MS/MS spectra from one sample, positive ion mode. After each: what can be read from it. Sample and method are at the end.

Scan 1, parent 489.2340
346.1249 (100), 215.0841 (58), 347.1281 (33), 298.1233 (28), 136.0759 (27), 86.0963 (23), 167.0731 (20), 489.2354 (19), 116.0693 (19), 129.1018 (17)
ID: Low-mass fragments fit 116.0693 C5H10NO2+, 86.0963 C5H12N+. Commonly read as 86.0963 (leucine or isoleucine immonium), though other structures fit. RT = 199 s

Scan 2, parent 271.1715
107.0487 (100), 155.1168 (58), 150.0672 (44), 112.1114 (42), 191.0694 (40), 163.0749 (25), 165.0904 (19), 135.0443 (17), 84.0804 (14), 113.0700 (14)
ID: Low-mass fragments fit 112.1114 C7H14N+, 84.0804 C5H10N+. RT = 186 s

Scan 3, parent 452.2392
146.0805 (100, C6H12NO3+), 100.0756 (35, C5H10NO+), 259.1641 (24, C12H23N2O4+ (loss of C10H11NO3)), 86.0962 (9, C5H12N+), 147.0830 (8), 156.0654 (8, C7H10NO3+), 213.1592 (7, C11H21N2O2+), 241.1549 (4, C12H21N2O3+), 169.1321 (3), 260.1674 (3)
ID: Likely formula C22H33N3O7 ([M+H]+, ion C22H34N3O7+). Confidence 0.89. RT = 208 s

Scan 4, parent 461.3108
135.1159 (100, C10H15+), 195.1363 (20, C12H19O2+), 211.1328 (17, C12H19O3+), 133.1011 (16, C10H13+), 177.1261 (15, C12H17O+), 136.1200 (11), 193.1225 (11, C12H17O2+), 151.1106 (10, C10H15O+), 228.1312 (7), 244.0555 (7)
ID: Ion formula probably C24H45O8+. This scan alone may not settle the call. Confidence 0.70. RT = 193 s

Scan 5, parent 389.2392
173.1276 (100, C8H17N2O2+), 86.0959 (33, C5H12N+), 201.1231 (14, C9H17N2O3+ (loss of C8H16N2O3)), 174.1306 (10), 189.1216 (10, C8H17N2O3+), 128.1055 (6, C7H14NO+), 129.1017 (5, C6H13N2O+), 116.0687 (5), 220.9888 (5), 120.0808 (5, C8H10N+)
ID: Ion formula probably C17H33N4O6+. Confidence 0.69. RT = 185 s

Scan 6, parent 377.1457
243.0866 (100), 377.1439 (42, C17H21N4O6+ (precursor)), 120.0799 (26, C8H10N+), 110.0695 (21, C5H8N3+), 136.0748 (21, C8H10NO+), 228.0473 (19), 172.0845 (17, C10H10N3+), 200.0820 (15, C11H10N3O+ (loss of C6H11NO5)), 244.0926 (14), 129.1021 (14, C6H13N2O+)
ID: [M+H]+ of C17H20N4O6, probably Riboflavin, Cc1cc2nc3c(=O)[nH]c(=O)nc-3n(CC(O)C(O)C(O)CO)c2cc1C. Confidence 0.77. RT = 183 s.
Possible structures for C17H20N4O6 [M+H]+ (probability): Riboflavin, Cc1cc2nc3c(=O)[nH]c(=O)nc-3n(CC(O)C(O)C(O)CO)c2cc1C, p=77%; Cc1cc2nc3[nH]c(=O)n(CC(O)C(O)C(O)CO)c(=O)c3nc2cc1C, p=6%; Cc1cc2nc(-c3nnco3)c(=O)n(CC(O)C(O)C(O)CO)c2cc1C, p=6%; something else, p=11%

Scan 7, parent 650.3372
247.1286 (100, C10H19N2O5+), 360.2124 (51), 263.1388 (28, C14H19N2O3+), 388.2090 (27), 274.1402 (18), 100.0757 (18, C5H10NO+), 116.0702 (15, C5H10NO2+), 342.1996 (13), 250.1281 (13), 535.2783 (11, C26H39N4O8+ (loss of C5H9NO2))
ID: Likely formula C31H47N5O10 ([M+H]+, ion C31H48N5O10+). Confidence 0.80. RT = 223 s

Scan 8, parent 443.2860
187.1433 (100, C9H19N2O2+), 215.1384 (34, C10H19N2O3+), 206.1170 (24, C12H16NO2+), 86.0963 (19, C5H12N+), 147.0424 (16, C9H7O2+), 116.0705 (14, C5H10NO2+), 188.1469 (11), 207.1178 (5), 229.1532 (5, C11H21N2O3+), 216.1412 (5)
ID: Ion formula probably C21H39N4O6+. Confidence 0.69. RT = 202 s

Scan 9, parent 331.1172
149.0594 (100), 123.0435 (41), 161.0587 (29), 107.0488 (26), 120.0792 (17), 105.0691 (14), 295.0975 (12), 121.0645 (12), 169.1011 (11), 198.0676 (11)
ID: Neutral losses: 2 H2O to 295.0975. RT = 207 s

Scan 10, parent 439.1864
201.0541 (100, C12H9O3+), 323.0906 (66, C19H15O5+ (loss of C5H12N2O)), 256.0597 (60, C14H10NO4+ (loss of C10H17NO2)), 422.1585 (29, C24H24NO6+ (loss of NH3)), 439.1849 (26, C24H27N2O6+ (precursor)), 173.1281 (18, C8H17N2O2+), 298.1068 (18, C17H16NO4+ (loss of C7H11NO2)), 324.0944 (18), 291.0648 (17, C18H11O4+ (loss of C6H16N2O2)), 202.0573 (14)
ID: Likely formula C24H26N2O6 ([M+H]+, ion C24H27N2O6+). Confidence 0.84. RT = 206 s

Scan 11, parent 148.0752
106.0647 (100, C7H8N+ (loss of C2H2O)), 130.0645 (82, C9H8N+ (loss of H2O)), 148.0748 (62, C9H10NO+ (precursor)), 103.0538 (57, C8H7+ (loss of CH3NO)), 94.0646 (15, C6H8N+ (loss of C3H2O)), 120.0801 (13, C8H10N+ (loss of CO)), 77.0390 (10, C6H5+ phenyl), 118.0644 (8, C8H8N+ (loss of CH2O)), 107.0678 (7), 79.0545 (6, C6H7+ (loss of C3H3NO))
ID: [M+H]+ of C9H9NO, probably O=C1CCc2ccccc2N1. Class: Quinolines and derivatives. Confidence 0.82. RT = 205 s.
Possible structures for C9H9NO [M+H]+ (probability): O=C1CCc2ccccc2N1, p=82%; something else, p=18%

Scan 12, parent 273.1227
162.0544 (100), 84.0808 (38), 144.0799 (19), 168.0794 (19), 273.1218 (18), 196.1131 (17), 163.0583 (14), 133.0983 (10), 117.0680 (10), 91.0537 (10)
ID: Neutral losses: C5H7NO3 to 144.0799. Ranked ion formulas (unconfirmed): C15H17N2O3+ (79% of fragment height). If right, neutral C15H16N2O3, [M+H]+. If C15H17N2O3+: main product ions: 196.1131 C14H14N+, 168.0794 C12H10N+, 162.0544 C9H8NO2+, 144.0799 C10H10N+, 117.0680 C9H9+, 91.0537 C7H7+, 84.0808 C5H10N+. RT = 212 s

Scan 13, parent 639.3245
263.1386 (100, C14H19N2O3+), 295.1654 (71), 313.1761 (61), 323.1592 (47, C16H23N2O5+), 331.1864 (44), 265.1544 (41, C14H21N2O3+), 116.0703 (35, C5H10NO2+), 293.1488 (34, C15H21N2O4+), 279.1335 (33, C14H19N2O4+), 341.1704 (32)
ID: Likely formula C30H46N4O11 ([M+H]+, ion C30H47N4O11+). This scan alone may not settle the call. Confidence 0.88. RT = 208 s.
Possible structures for C30H46N4O11 [M+H]+ (probability): CC(C)CC(NC(=O)C(NCC(=O)C(O)C(O)C(O)CO)C(C)O)C(=O)NC(Cc1ccccc1)C(=O)N1CCCC1C(=O)O (in silico), p=15%; something else, p=85%

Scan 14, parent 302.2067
143.1174 (100, C7H15N2O+ (loss of C7H13NO3)), 86.0964 (80, C5H12N+), 284.2186 (25), 224.2010 (21), 213.0442 (19), 132.0995 (15), 231.0543 (14), 222.2195 (13), 144.1205 (8), 195.0330 (8)
ID: Likely formula C14H27N3O4 ([M+H]+, ion C14H28N3O4+). This scan alone may not settle the call. Confidence 0.93. RT = 190 s

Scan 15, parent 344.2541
185.1646 (100, C10H21N2O+ (loss of C7H13NO3)), 86.0959 (94, C5H12N+), 72.0804 (29, C4H10N+), 132.1022 (17, C6H14NO2+), 231.1712 (14), 245.1837 (11, C12H25N2O3+ (loss of C5H9NO)), 213.1599 (10, C11H21N2O2+ (loss of C6H13NO2)), 120.0790 (10, C8H10N+), 149.0589 (7, C9H9O2+ (loss of C8H25N3O2)), 259.0797 (7)
ID: Tentatively Val-Leu-Ile, CCC(C)C(NC(=O)C(CC(C)C)NC(=O)C(N)C(C)C)C(=O)O or a related isomer (C17H33N3O4, [M+H]+). Confidence 0.51. RT = 202 s.
Possible structures for C17H33N3O4 [M+H]+ (probability): Val-Ile-Ile, CCC(C)C(NC(=O)C(NC(=O)C(N)C(C)C)C(C)CC)C(=O)O, p=6%; Val-Ile-Leu, CCC(C)C(NC(=O)C(N)C(C)C)C(=O)NC(CC(C)C)C(=O)O, p=4%; Val-Leu-Ile, CCC(C)C(NC(=O)C(CC(C)C)NC(=O)C(N)C(C)C)C(=O)O, p=3%; something else, p=87%

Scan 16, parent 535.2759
245.1484 (100, C11H21N2O4+), 263.1386 (58, C14H19N2O3+), 132.0650 (52, C5H10NO3+), 116.0704 (38, C5H10NO2+), 120.0805 (31, C8H10N+), 273.1433 (31, C12H21N2O5+), 225.1601 (24, C12H21N2O2+), 253.1539 (16, C13H21N2O3+), 246.1507 (13), 86.0964 (12, C5H12N+)
ID: Ion formula probably C26H39N4O8+. Class: Polypeptides. This scan alone may not settle the call. Confidence 0.89. RT = 217 s

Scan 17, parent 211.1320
123.0435 (100), 149.0583 (73, C9H9O2+ (loss of C3H10O)), 105.0698 (34, C8H9+ (loss of C4H10O3)), 91.0529 (30, C7H7+ (loss of C5H12O3)), 133.1007 (28, C10H13+ (loss of C2H6O3)), 131.0846 (22, C10H11+ (loss of C2H8O3)), 151.1099 (22, C10H15O+ (loss of C2H4O2)), 93.0702 (19, C7H9+ (loss of C5H10O3)), 121.0648 (15, C8H9O+ (loss of C4H10O2)), 79.0551 (15, C6H7+ (loss of C6H12O3))
ID: Likely formula C12H18O3 ([M+H]+, ion C12H19O3+). Confidence 0.89. RT = 196 s

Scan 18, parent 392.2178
199.1429 (100, C10H19N2O2+ (loss of C10H11NO3)), 98.0962 (73, C6H12N+), 171.1482 (36, C9H19N2O+), 120.0806 (20, C8H10N+), 86.0966 (20, C5H12N+), 155.1165 (17, C8H15N2O+), 88.0758 (12, C4H10NO+), 181.1328 (10, C10H17N2O+), 200.1450 (10), 136.0756 (9, C8H10NO+)
ID: Ion formula probably C20H30N3O5+. Confidence 0.62. RT = 198 s

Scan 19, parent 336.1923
143.1168 (100, C7H15N2O+ (loss of C10H11NO3)), 86.0966 (46, C5H12N+), 120.0798 (40, C8H10N+), 240.1582 (32, C13H22NO3+ (loss of C4H4N2O)), 176.1054 (21, C11H14NO+ (loss of C6H12N2O3)), 222.1495 (14, C13H20NO2+ (loss of C4H6N2O2)), 166.0854 (12, C9H12NO2+ (loss of C8H14N2O2)), 133.0312 (11), 194.1545 (11, C12H20NO+ (loss of C5H6N2O3)), 158.0965 (10, C11H12N+ (loss of C6H14N2O4))
ID: Likely formula C17H25N3O4 ([M+H]+, ion C17H26N3O4+). Confidence 0.87. RT = 204 s.
Possible structures for C17H25N3O4 [M+H]+ (probability): Gly-Leu-Phe, CC(C)CC(NC(=O)CN)C(=O)NC(Cc1ccccc1)C(=O)O, p=8%; Leu-Gly-Phe, CC(C)CC(N)C(=O)NCC(=O)NC(Cc1ccccc1)C(=O)O, p=7%; something else, p=85%

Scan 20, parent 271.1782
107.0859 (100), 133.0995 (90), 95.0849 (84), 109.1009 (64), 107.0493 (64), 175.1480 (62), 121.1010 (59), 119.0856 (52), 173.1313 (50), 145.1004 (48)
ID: Low-mass fragments fit 121.1010 C9H13+, 119.0856 C9H11+, 107.0859 C8H11+. RT = 188 s

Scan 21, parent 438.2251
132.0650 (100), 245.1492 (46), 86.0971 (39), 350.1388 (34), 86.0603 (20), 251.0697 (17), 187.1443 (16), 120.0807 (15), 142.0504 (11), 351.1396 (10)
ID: Low-mass fragments fit 132.0650 C5H10NO3+, 120.0807 C8H10N+, 86.0971 C5H12N+, 86.0603 C4H8NO+. Commonly read as 120.0807 (phenylalanine immonium), 86.0971 (leucine or isoleucine immonium), though other structures fit. RT = 204 s

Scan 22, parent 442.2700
206.1166 (100, C12H16NO2+), 442.2689 (27, C25H36N3O4+ (precursor)), 207.1200 (19), 205.1330 (18, C12H17N2O+), 357.0966 (16), 277.1898 (16, C16H25N2O2+ (loss of C9H11NO2)), 107.0496 (10, C7H7O+), 276.2072 (10, C16H26N3O+ (loss of C9H10O3)), 220.1327 (9, C13H18NO2+), 425.2436 (9, C25H33N2O4+ (loss of NH3))
ID: Ion formula probably C25H36N3O4+. Confidence 0.67. RT = 197 s.
Possible structures for C25H35N3O4 [M+H]+ (probability): NCCCCN(CCCNC(=O)CCc1ccc(O)cc1)C(=O)CCc1ccc(O)cc1 (in silico), p=12%; O=C(CCc1ccc(O)cc1)NCCCCNCCCNC(=O)CCc1ccc(O)cc1 (in silico), p=3%; something else, p=85%

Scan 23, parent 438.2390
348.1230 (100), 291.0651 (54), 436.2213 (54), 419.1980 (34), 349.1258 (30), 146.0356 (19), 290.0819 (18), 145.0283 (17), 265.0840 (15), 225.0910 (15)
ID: Composition C25H32N3O4+; not identified further. This scan alone may not settle the call. Much of the strong signal is not assigned to this ion. RT = 212 s

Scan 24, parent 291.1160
170.0955 (100, C12H12N+ (loss of C3H7NO2S)), 144.0805 (78, C10H10N+ (loss of C5H9NO2S)), 146.0587 (32, C9H8NO+ (loss of C6H11NOS)), 130.0640 (23, C9H8N+ (loss of C6H11NO2S)), 188.0693 (20, C11H10NO2+ (loss of C4H9NS)), 156.0804 (18, C11H10N+ (loss of C4H9NO2S)), 168.0809 (17, C12H10N+ (loss of C3H9NO2S)), 129.0688 (14, C10H9+ (loss of C5H10N2O2S)), 182.0965 (12, C13H12N+ (loss of C2H7NO2S)), 155.0720 (11)
ID: Likely formula C15H18N2O2S ([M+H]+, ion C15H19N2O2S+). Confidence 0.86. RT = 203 s.
Possible structures for C15H18N2O2S [M+H]+ (probability): CSCCC1NC(C(=O)O)Cc2c1[nH]c1ccccc21 (in silico), p=18%; something else, p=82%

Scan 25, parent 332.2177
173.1277 (100, C8H17N2O2+ (loss of C7H13NO3)), 149.0588 (80, C9H9O2+ (loss of C6H21N3O3)), 123.0436 (59), 145.0642 (47, C10H9O+ (loss of C5H21N3O4)), 86.0959 (42, C5H12N+), 161.0588 (33, C10H9O2+ (loss of C5H21N3O3)), 179.0697 (28, C10H11O3+ (loss of C5H19N3O2)), 279.1004 (23), 187.0746 (21), 159.0802 (18, C11H11O+ (loss of C4H19N3O4))
ID: Likely formula C15H29N3O5 ([M+H]+, ion C15H30N3O5+). This scan alone may not settle the call. Confidence 0.90. RT = 189 s

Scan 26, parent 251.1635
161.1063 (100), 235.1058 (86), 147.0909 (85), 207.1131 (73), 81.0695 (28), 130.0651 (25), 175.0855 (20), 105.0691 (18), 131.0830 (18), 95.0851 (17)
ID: Ion formula probably C15H23O3+. This spectrum alone may not be enough to confirm it. Much of the strong signal is not assigned to this ion. RT = 197 s

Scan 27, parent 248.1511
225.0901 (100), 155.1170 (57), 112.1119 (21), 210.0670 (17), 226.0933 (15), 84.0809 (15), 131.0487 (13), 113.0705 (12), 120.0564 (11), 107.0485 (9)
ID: Low-mass fragments fit 112.1119 C7H14N+, 84.0809 C5H10N+. RT = 183 s

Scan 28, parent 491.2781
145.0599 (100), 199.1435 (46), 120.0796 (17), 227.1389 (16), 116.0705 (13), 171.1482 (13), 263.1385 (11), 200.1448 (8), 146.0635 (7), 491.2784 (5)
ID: Low-mass fragments fit 116.0705 C5H10NO2+. RT = 211 s

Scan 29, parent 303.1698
180.1011 (100, C10H14NO2+ (loss of C7H9NO)), 124.0750 (32, C7H10NO+ (loss of C10H13NO2)), 138.0899 (15, C8H12NO+ (loss of C9H11NO2)), 120.0785 (12), 121.0859 (10, C5H13O3+ (loss of C12H10N2)), 173.1072 (9, C11H13N2+ (loss of C6H10O3)), 119.0842 (8, C9H11+ (loss of C8H12N2O3)), 240.1050 (8), 191.1031 (7), 181.1044 (7)
ID: Likely formula C17H22N2O3 ([M+H]+, ion C17H23N2O3+). This scan alone may not settle the call. Confidence 0.78. RT = 218 s

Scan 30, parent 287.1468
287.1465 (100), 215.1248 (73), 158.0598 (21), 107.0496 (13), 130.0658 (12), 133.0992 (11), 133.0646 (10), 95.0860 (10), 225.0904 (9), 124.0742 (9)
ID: Low-mass fragments fit 95.0860 C7H11+. RT = 208 s

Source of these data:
Organism: Mus musculus
Mass spectrometer: maXis
Preparation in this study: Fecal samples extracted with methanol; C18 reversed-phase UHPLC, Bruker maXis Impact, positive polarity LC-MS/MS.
Material: feces
Method: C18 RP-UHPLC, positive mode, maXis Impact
Extract: methanol
Project: SEED Mouse Fecal
Repository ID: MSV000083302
